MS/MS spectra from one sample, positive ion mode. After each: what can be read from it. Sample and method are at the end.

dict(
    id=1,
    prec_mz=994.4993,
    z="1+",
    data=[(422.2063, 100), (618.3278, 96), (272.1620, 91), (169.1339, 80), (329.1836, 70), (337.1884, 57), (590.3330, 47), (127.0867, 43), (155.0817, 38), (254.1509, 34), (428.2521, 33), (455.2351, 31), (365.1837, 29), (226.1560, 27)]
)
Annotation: Fragments with one fitting formula: 169.1339 C9H17N2O+, 155.0817 C7H11N2O2+, 127.0867 C6H11N2O+. Retention 3.7 min.

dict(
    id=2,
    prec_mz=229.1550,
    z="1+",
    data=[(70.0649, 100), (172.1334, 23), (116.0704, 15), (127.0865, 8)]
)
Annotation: Likely formula C11H20N2O3 ([M+H]+, ion C11H21N2O3+). Class: Carboxylic acids and derivatives. Retention 4.0 min.
Annotated peaks: 70.0649 C4H8N+ (C7H13NO3 lost) | 116.0704 C5H10NO2+ (C6H11NO lost) | 127.0865 C6H11N2O+ (C5H10O2 lost) | 172.1334 C9H18NO2+ (C2H3NO lost)

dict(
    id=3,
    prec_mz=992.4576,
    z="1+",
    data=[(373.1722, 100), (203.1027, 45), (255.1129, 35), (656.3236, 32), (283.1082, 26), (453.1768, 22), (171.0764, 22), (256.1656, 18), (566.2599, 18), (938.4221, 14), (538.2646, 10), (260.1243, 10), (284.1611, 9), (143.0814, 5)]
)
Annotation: Losses from the precursor: 3 H2O to 938.4221. Fragments with one fitting formula: 171.0764 C7H11N2O3+, 143.0814 C6H11N2O2+. Retention 4.0 min.

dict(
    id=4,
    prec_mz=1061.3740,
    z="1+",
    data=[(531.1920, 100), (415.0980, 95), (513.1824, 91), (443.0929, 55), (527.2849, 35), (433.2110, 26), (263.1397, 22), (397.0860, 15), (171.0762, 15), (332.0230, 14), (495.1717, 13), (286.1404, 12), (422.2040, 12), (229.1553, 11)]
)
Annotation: The ion at 531.1920 would be the monomer if this is a proton-bound dimer. Fragments with one fitting formula: 171.0762 C7H11N2O3+. Retention 4.5 min.

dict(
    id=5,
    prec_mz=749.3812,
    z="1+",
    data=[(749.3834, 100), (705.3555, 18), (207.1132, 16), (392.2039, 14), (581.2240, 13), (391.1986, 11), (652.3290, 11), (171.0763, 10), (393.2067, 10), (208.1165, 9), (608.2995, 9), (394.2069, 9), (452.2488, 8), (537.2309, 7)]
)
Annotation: Fragments with one fitting formula: 171.0763 C7H11N2O3+. Retention 3.6 min.

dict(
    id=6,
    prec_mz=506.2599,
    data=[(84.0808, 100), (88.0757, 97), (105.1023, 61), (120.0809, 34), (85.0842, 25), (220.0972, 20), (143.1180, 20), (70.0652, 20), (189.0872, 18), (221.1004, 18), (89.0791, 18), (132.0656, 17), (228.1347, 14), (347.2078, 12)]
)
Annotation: Fragments with one fitting formula: 143.1180 C7H15N2O+, 132.0656 C5H10NO3+, 120.0809 C8H10N+, 105.1023 C4H13N2O+, 88.0757 C4H10NO+, 84.0808 C5H10N+, 70.0652 C4H8N+. Commonly read as 120.0809 (phenylalanine immonium), 84.0808 (lysine or pipecolate immonium), 70.0652 (proline immonium), though other structures fit. Retention 4.0 min.

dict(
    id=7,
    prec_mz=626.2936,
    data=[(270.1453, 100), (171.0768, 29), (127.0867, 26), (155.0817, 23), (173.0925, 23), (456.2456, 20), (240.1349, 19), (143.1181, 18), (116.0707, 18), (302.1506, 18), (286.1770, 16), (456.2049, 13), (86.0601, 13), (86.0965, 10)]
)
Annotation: Fragments with one fitting formula: 173.0925 C7H13N2O3+, 171.0768 C7H11N2O3+, 155.0817 C7H11N2O2+, 143.1181 C7H15N2O+, 127.0867 C6H11N2O+, 116.0707 C5H10NO2+, 86.0965 C5H12N+, 86.0601 C4H8NO+. Retention 3.8 min.

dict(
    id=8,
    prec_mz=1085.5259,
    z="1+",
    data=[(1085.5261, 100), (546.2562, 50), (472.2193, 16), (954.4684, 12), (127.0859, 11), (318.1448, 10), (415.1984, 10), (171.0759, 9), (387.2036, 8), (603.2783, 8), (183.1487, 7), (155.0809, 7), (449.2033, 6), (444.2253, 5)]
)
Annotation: Fragments with one fitting formula: 171.0759 C7H11N2O3+. Retention 3.9 min.

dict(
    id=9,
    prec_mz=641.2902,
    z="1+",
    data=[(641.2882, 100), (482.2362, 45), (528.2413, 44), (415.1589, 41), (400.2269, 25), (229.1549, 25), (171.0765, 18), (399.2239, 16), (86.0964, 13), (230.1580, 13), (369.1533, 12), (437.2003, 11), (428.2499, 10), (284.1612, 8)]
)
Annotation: Likely formula C29H42N6O9 ([M+Na]+, ion C29H42N6NaO9+). This scan alone may not settle the call. Retention 4.2 min.
Annotated peaks: 86.0964 C5H12N+ | 171.0765 C7H11N2O3+ | 229.1549 C11H21N2O3+ | 230.1580 C7H21N5NaO2+ | 399.2239 C18H31N4O6+ | 528.2413 C24H35N5NaO7+ (C5H7NO2 lost) | 641.2882 C29H42N6NaO9+ (precursor)

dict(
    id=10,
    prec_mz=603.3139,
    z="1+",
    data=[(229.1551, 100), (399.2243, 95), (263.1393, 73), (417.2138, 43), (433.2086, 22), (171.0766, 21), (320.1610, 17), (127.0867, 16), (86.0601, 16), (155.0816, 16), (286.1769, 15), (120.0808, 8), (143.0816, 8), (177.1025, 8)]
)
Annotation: Likely formula C29H42N6O8 ([M+H]+, ion C29H43N6O8+). Retention 4.3 min.
Annotated peaks: 86.0601 C4H8NO+ | 120.0808 C8H10N+ | 127.0867 C6H11N2O+ | 143.0816 C6H11N2O2+ | 155.0816 C7H11N2O2+ | 171.0766 C7H11N2O3+ | 177.1025 C10H13N2O+ | 229.1551 C11H21N2O3+ | 263.1393 C14H19N2O3+ | 286.1769 C13H24N3O4+ | 320.1610 C16H22N3O4+ | 399.2243 C18H31N4O6+ | 417.2138 C21H29N4O5+ (C8H14N2O3 lost) | 433.2086 C21H29N4O6+ (C8H14N2O2 lost)

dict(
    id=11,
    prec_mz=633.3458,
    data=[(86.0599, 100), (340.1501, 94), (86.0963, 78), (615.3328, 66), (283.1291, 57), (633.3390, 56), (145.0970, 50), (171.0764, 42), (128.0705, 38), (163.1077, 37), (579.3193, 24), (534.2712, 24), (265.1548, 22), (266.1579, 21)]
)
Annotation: Candidate ion formulas, none certain: C27H49N6O11+ (score 0.89, explains 92%). If right, neutral C27H48N6O11, [M+H]+. Assuming C27H49N6O11+: assigned ions: 615.3328 C27H47N6O10+, 340.1501 C15H22N3O6+, 283.1291 C13H19N2O5+, 265.1548 C14H21N2O3+, 171.0764 C7H11N2O3+, 163.1077 C6H15N2O3+, 145.0970 C6H13N2O2+, 128.0705 C6H10NO2+, 86.0963 C5H12N+, 86.0599 C4H8NO+. Losses from the precursor: H2O to 615.3328. Retention 3.7 min.

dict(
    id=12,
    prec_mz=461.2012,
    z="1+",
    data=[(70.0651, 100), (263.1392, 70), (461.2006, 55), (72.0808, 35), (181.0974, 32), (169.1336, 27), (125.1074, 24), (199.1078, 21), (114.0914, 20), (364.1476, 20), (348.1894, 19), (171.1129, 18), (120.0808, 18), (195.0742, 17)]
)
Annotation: Best ion formula, uncertain: C20H30N4NaO7+. This scan alone may not settle the call. Retention 4.6 min.
Annotated peaks: 70.0651 C4H8N+ | 72.0808 C4H10N+ | 114.0914 C6H12NO+ | 120.0808 C8H10N+ | 125.1074 C7H13N2+ | 169.1336 C9H17N2O+ | 171.1129 C8H15N2O2+ | 181.0974 C9H13N2O2+ | 195.0742 C7H12N2NaO3+ | 199.1078 C9H15N2O3+ | 263.1392 C14H19N2O3+ (C6H11N2NaO4 lost) | 348.1894 C16H27N3NaO4+ (C4H3NO3 lost) | 364.1476 C15H23N3NaO6+ (C5H7NO lost) | 461.2006 C20H30N4NaO7+ (precursor)

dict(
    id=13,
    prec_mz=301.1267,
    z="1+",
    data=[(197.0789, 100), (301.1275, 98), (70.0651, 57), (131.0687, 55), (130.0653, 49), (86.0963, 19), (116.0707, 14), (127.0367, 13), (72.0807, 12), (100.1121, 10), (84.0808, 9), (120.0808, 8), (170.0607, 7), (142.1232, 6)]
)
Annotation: Fragments with one fitting formula: 142.1232 C8H16NO+, 130.0653 C9H8N+, 120.0808 C8H10N+, 116.0707 C5H10NO2+, 100.1121 C6H14N+, 86.0963 C5H12N+, 84.0808 C5H10N+, 72.0807 C4H10N+, 70.0651 C4H8N+. Commonly read as 130.0653 (indole methylene), 86.0963 (leucine or isoleucine immonium), 70.0651 (proline immonium), though other structures fit. Retention 3.9 min.

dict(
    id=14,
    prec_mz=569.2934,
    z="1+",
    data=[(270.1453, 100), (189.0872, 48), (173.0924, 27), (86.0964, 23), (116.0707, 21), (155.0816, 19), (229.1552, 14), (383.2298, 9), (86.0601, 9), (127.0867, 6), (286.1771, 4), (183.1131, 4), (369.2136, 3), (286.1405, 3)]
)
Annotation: Best ion formula, uncertain: C25H41N6O9+. This ion alone may not settle the call. Retention 3.7 min.
Annotated peaks: 86.0601 C4H8NO+ | 86.0964 C5H12N+ | 116.0707 C5H10NO2+ | 127.0867 C6H11N2O+ | 155.0816 C7H11N2O2+ | 173.0924 C7H13N2O3+ | 183.1131 C9H15N2O2+ | 189.0872 C7H13N2O4+ | 229.1552 C11H21N2O3+ | 270.1453 C12H20N3O4+ | 286.1771 C13H24N3O4+ | 383.2298 C18H31N4O5+ (C7H10N2O4 lost)

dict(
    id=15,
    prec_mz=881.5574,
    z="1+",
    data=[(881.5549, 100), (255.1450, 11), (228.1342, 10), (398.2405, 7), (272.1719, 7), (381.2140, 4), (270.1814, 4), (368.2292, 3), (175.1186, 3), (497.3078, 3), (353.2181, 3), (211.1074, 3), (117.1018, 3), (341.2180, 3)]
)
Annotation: Fragments with one fitting formula: 117.1018 C5H13N2O+. Retention 4.2 min.

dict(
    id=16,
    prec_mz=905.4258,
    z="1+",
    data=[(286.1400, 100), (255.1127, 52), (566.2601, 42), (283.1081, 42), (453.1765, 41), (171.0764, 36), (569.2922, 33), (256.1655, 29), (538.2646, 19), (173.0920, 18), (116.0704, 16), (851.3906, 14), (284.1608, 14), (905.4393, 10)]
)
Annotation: Losses from the precursor: 3 H2O to 851.3906. Fragments with one fitting formula: 173.0920 C7H13N2O3+, 171.0764 C7H11N2O3+, 116.0704 C5H10NO2+. Retention 4.3 min.

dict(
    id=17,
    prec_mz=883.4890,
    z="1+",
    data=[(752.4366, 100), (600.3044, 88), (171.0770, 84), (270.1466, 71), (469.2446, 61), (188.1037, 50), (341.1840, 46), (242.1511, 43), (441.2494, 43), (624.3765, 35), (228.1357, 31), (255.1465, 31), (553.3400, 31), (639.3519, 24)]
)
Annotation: Fragments with one fitting formula: 171.0770 C7H11N2O3+. Retention 4.2 min.

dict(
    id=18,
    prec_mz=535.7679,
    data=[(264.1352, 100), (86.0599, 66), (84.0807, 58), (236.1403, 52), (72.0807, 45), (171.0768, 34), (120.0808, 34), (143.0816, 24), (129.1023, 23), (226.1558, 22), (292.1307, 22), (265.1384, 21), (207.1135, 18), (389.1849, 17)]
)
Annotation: Fragments with one fitting formula: 171.0768 C7H11N2O3+, 143.0816 C6H11N2O2+, 129.1023 C6H13N2O+, 120.0808 C8H10N+, 86.0599 C4H8NO+, 84.0807 C5H10N+, 72.0807 C4H10N+. Commonly read as 120.0808 (phenylalanine immonium), 84.0807 (lysine or pipecolate immonium), though other structures fit. Retention 3.7 min.

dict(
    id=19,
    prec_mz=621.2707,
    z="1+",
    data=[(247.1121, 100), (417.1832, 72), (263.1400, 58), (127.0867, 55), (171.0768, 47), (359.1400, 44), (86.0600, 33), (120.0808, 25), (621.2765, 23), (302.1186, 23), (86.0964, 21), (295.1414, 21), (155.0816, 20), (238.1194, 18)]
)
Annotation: Fragments with one fitting formula: 171.0768 C7H11N2O3+, 155.0816 C7H11N2O2+, 127.0867 C6H11N2O+, 120.0808 C8H10N+, 86.0964 C5H12N+, 86.0600 C4H8NO+. Commonly read as 120.0808 (phenylalanine immonium), 86.0964 (leucine or isoleucine immonium), though other structures fit. Retention 3.7 min.

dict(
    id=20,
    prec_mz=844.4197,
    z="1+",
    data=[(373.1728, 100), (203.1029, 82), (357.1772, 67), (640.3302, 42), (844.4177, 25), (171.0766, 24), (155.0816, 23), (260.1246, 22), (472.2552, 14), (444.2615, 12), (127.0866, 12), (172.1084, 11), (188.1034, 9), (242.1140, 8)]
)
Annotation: Best ion formula, uncertain: C39H58N9O12+. Retention 4.4 min.
Annotated peaks: 127.0866 C6H11N2O+ | 155.0816 C7H11N2O2+ | 171.0766 C7H11N2O3+ | 172.1084 C7H14N3O2+ | 188.1034 C7H14N3O3+ | 203.1029 C8H15N2O4+ | 242.1140 C10H16N3O4+ | 640.3302 C28H46N7O10+ | 844.4177 C39H58N9O12+ (precursor)

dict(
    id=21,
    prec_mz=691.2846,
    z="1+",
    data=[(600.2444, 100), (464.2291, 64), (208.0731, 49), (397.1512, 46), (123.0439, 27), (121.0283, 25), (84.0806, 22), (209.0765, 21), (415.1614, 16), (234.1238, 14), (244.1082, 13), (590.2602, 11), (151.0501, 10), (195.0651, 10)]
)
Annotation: Fragments with one fitting formula: 123.0439 C7H7O2+, 84.0806 C5H10N+. Commonly read as 84.0806 (lysine or pipecolate immonium), though other structures fit. Retention 4.6 min.

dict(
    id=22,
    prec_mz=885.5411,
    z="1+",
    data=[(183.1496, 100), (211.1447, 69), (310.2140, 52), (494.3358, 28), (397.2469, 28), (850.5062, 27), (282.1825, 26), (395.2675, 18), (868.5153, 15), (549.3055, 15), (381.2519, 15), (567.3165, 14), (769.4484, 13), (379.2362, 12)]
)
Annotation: Losses from the precursor: NH3 to 868.5153. Retention 4.6 min.

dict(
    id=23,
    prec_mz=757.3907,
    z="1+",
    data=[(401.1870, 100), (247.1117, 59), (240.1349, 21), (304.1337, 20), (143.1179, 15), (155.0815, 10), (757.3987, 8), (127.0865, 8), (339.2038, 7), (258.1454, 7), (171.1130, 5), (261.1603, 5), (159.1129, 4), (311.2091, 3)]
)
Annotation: Candidate ion formulas, none certain: C40H57N2O12+ (score 0.13, explains 95%). Fragments with one fitting formula: 171.1130 C8H15N2O2+, 155.0815 C7H11N2O2+, 143.1179 C7H15N2O+, 127.0865 C6H11N2O+. Retention 4.1 min.

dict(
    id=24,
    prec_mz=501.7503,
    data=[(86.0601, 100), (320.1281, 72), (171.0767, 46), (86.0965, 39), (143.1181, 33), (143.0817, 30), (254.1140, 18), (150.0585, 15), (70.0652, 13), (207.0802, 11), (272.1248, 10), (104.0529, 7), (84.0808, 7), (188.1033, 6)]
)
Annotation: Fragments with one fitting formula: 171.0767 C7H11N2O3+, 143.1181 C7H15N2O+, 143.0817 C6H11N2O2+, 86.0965 C5H12N+, 86.0601 C4H8NO+, 84.0808 C5H10N+, 70.0652 C4H8N+. Commonly read as 86.0965 (leucine or isoleucine immonium), though other structures fit. Retention 4.3 min.

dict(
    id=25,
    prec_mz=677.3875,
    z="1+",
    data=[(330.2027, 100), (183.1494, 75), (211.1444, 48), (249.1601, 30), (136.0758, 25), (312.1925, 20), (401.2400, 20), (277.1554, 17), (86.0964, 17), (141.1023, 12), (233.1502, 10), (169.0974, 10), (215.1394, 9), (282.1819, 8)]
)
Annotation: Best ion formula, uncertain: C33H53N6O9+. Retention 4.2 min.
Annotated peaks: 86.0964 C5H12N+ | 136.0758 C8H10NO+ | 141.1023 C7H13N2O+ | 169.0974 C8H13N2O2+ | 183.1494 C10H19N2O+ | 211.1444 C11H19N2O2+ | 215.1394 C10H19N2O3+ | 249.1601 C14H21N2O2+ | 277.1554 C15H21N2O3+ | 282.1819 C14H24N3O3+ | 312.1925 C15H26N3O4+ | 330.2027 C15H28N3O5+ | 401.2400 C18H33N4O6+

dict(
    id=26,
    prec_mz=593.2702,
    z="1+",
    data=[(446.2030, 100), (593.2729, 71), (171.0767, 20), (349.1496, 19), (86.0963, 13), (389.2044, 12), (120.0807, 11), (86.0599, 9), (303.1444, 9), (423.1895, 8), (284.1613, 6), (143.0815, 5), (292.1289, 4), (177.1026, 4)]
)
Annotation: Best ion formula, uncertain: C28H38N6NaO7+. Retention 4.0 min.
Annotated peaks: 86.0599 C4H8NO+ | 86.0963 C5H12N+ | 120.0807 C8H10N+ | 143.0815 C6H11N2O2+ | 171.0767 C7H11N2O3+ | 292.1289 C14H18N3O4+ | 423.1895 C22H28N2NaO5+ (C6H10N4O2 lost) | 593.2729 C28H38N6NaO7+ (precursor)

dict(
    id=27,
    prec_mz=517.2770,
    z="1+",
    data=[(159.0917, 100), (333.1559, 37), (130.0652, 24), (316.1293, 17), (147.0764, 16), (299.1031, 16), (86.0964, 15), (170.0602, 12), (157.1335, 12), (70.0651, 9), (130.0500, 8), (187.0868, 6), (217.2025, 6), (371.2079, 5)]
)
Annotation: Likely formula C25H36N6O6 ([M+H]+, ion C25H37N6O6+). Class: Polypeptides. Retention 4.1 min.
Annotated peaks: 70.0651 C4H8N+ | 86.0964 C5H12N+ | 130.0500 C5H8NO3+ | 130.0652 C9H8N+ | 147.0764 C5H11N2O3+ | 157.1335 C8H17N2O+ | 159.0917 C10H11N2+ | 170.0602 C11H8NO+ | 187.0868 C11H11N2O+ | 217.2025 C10H25N4O+ | 299.1031 C16H15N2O4+ | 316.1293 C16H18N3O4+ | 333.1559 C16H21N4O4+ (C9H16N2O2 lost) | 371.2079 C20H27N4O3+ (C5H10N2O3 lost)

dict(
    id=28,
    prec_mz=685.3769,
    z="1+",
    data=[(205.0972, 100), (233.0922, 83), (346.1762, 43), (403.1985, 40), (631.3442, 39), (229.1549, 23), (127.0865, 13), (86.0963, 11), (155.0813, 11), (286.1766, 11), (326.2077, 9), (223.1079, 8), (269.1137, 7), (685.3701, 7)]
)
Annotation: Losses from the precursor: 3 H2O to 631.3442. Fragments with one fitting formula: 155.0813 C7H11N2O2+, 127.0865 C6H11N2O+, 86.0963 C5H12N+. Retention 4.5 min.

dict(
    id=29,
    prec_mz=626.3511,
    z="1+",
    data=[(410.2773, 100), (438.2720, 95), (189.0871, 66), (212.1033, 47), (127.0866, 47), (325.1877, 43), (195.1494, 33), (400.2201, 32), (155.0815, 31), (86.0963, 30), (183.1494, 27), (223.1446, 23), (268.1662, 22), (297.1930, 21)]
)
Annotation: Likely formula C28H47N7O9 ([M+H]+, ion C28H48N7O9+). Class: Polypeptides. Retention 4.2 min.
Annotated peaks: 86.0963 C5H12N+ | 127.0866 C6H11N2O+ | 155.0815 C7H11N2O2+ | 183.1494 C10H19N2O+ | 189.0871 C7H13N2O4+ | 195.1494 C11H19N2O+ | 212.1033 C9H14N3O3+ | 223.1446 C12H19N2O2+ | 268.1662 C13H22N3O3+ | 297.1930 C14H25N4O3+ | 325.1877 C15H25N4O4+ | 400.2201 C17H30N5O6+ | 410.2773 C20H36N5O4+ | 438.2720 C21H36N5O5+ (C7H12N2O4 lost)

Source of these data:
Organism: Burkholderia
MS platform: Orbitrap ID-X
Run details: extract: butanol; method: Orbitrap ID-X LC-MS/MS; medium: 2S4G
Dataset: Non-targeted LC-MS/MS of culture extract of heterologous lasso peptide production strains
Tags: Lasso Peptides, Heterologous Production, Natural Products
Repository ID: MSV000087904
